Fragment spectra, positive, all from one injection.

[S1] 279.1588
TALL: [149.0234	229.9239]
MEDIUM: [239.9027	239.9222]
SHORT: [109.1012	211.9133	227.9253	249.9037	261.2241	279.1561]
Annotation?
Likely Dibutyl phthalate, CCCCOC(=O)c1ccccc1C(=O)OCCCC or a close isomer (C16H22O4, [M+H]+). (p = 0.70). Retention 6.0 min.
Peaks: m/z 279.1561 C16H23O4+ precursor | m/z 149.0234 C8H5O3+ (loss of C8H18O)
Candidates for C16H22O4 [M+H]+, with the chance of each: Dibutyl phthalate, CCCCOC(=O)c1ccccc1C(=O)OCCCC, p=0.70 | other, p=0.30

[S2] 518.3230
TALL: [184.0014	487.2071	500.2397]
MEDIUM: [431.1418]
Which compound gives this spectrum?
Ion formula C26H49NO7P+; adduct and structure open. This scan alone may not settle the call. Some main peaks are unassigned, so the spectrum may be mixed. Retention 6.0 min.

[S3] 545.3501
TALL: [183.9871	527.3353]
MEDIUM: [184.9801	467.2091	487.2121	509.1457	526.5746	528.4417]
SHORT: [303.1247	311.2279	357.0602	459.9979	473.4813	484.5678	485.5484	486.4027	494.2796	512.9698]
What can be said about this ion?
Best ion formula, uncertain: C31H50N2O4P+. This ion alone may not settle the call. Retention 6.3 min.

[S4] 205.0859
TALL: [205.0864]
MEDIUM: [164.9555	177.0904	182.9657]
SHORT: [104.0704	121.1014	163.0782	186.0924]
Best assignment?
Best ion formula, uncertain: C12H13O3+. Retention 6.4 min.

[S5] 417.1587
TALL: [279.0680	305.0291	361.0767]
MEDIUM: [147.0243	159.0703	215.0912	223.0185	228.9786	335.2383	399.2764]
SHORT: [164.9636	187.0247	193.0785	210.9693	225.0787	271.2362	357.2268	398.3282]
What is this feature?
Best ion formula, uncertain: C19H31O6P2+. This scan alone may not settle the call. Some main peaks are unassigned, so the spectrum may be mixed. Retention 6.5 min.

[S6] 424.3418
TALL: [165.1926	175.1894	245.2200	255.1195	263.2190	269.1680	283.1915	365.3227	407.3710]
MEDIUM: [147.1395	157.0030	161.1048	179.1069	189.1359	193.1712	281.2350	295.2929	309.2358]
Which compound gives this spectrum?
Best ion formula, uncertain: C25H46NO4+. This scan alone may not settle the call. Some main peaks are unassigned, so the spectrum may be mixed. Retention 6.6 min.

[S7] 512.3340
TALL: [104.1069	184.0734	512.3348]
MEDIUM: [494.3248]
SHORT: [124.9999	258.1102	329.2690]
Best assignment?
A weak lead: LPC 16:0;O, C24H50NO8P, [M+H]+. (p = 0.97). Retention 6.6 min.
Peaks: m/z 512.3348 C24H51NO8P+ precursor | m/z 494.3248 C24H49NO7P+ (loss of H2O) | m/z 258.1102 C8H21NO6P+ | m/z 184.0734 C5H15NO4P+ | m/z 104.1069 C5H14NO+

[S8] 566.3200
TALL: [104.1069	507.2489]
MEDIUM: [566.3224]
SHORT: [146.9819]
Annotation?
Likely the lipid LPC 20:4 (C28H50NO7P, [M+Na]+). (p = 0.89). Retention 6.7 min.
Peaks: m/z 566.3224 C28H50NNaO7P+ precursor | m/z 507.2489 C25H41NaO7P+ (loss of C3H9N) | m/z 146.9819 C2H5NaO4P+ | m/z 104.1069 C5H14NO+

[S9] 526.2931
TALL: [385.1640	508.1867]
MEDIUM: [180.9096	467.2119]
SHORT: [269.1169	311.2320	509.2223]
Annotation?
Best ion formula, uncertain: C30H36N7O2+. This scan alone may not settle the call. Some main peaks are unassigned, so the spectrum may be mixed. Retention 6.7 min.

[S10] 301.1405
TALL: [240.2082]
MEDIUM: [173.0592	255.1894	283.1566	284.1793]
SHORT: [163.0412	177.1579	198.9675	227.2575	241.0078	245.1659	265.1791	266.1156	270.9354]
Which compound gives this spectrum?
Ion formula C16H22NaO4+; adduct and structure open. This ion alone may not settle the call. Some main peaks are unassigned, so the spectrum may be mixed. Retention 6.7 min.

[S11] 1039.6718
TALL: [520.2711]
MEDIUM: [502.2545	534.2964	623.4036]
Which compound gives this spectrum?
Best ion formula, uncertain: C52H101N2O14P2+. This scan alone may not settle the call. Some main peaks are unassigned, so the spectrum may be mixed. Retention 6.8 min.

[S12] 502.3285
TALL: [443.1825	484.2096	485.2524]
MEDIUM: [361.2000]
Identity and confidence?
Best ion formula, uncertain: C26H49NO6P+. This scan alone may not settle the call. Some main peaks are unassigned, so the spectrum may be mixed. Retention 6.8 min.

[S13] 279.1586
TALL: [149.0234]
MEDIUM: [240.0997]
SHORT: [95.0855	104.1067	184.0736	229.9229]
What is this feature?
Tentatively Dibutyl phthalate, CCCCOC(=O)c1ccccc1C(=O)OCCCC or a related isomer (C16H22O4, [M+H]+). Likely class: Benzene and substituted derivatives. (p = 0.51). Retention 6.8 min.
Peaks: m/z 149.0234 C8H5O3+ (loss of C8H18O)
Candidates for C16H22O4 [M+H]+, with the chance of each: Dibutyl phthalate, CCCCOC(=O)c1ccccc1C(=O)OCCCC, p=0.51 | Diisobutyl phthalate, CC(C)COC(=O)c1ccccc1C(=O)OCC(C)C, p=0.07 | MEHP, CCCCC(CC)COC(=O)c1ccccc1C(=O)O, p=0.05 | other, p=0.37

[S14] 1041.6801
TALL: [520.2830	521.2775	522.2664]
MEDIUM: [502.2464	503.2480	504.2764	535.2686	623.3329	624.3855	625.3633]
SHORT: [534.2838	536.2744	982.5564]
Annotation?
Best ion formula, uncertain: C52H101N2O14P2+. What was isolated is the M+2 isotope of that ion. Retention 6.9 min.

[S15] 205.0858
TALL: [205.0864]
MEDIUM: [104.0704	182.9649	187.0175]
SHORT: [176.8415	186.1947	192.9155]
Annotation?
Best ion formula, uncertain: C12H13O3+. This scan alone may not settle the call. Retention 7.0 min.

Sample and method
Acquired on: LTQ Velos ETD
Sample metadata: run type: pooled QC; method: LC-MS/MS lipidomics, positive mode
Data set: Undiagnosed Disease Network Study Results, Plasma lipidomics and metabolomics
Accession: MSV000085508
